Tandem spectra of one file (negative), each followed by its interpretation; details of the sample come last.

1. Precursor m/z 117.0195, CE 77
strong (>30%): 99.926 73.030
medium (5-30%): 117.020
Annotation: Composition C4H5O4-; not identified further. The spectrum may be mixed. Elutes at 702 s.

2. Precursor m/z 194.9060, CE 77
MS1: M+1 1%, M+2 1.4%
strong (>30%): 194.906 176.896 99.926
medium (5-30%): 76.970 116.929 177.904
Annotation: Likely inorganic or metal-containing ion. Estimated probability 0.80. Elutes at 703 s.

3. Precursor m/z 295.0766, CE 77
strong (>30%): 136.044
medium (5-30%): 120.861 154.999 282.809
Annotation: Ion formula probably C13H15N2O4S-. Estimated probability 0.54. Elutes at 703 s.
Fragment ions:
- 136.044 C4H10NO2S-

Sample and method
Sample origin: Escherichia coli
Mass spectrometer: Thermo Orbitrap Exploris 240
Preparation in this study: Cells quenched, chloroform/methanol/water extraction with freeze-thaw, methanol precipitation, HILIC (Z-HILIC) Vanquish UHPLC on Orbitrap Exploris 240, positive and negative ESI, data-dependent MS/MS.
Sample metadata: material: bacterial cell pellet; time: 2 h; dose: 4x MIC; strain: clinical isolate
Project: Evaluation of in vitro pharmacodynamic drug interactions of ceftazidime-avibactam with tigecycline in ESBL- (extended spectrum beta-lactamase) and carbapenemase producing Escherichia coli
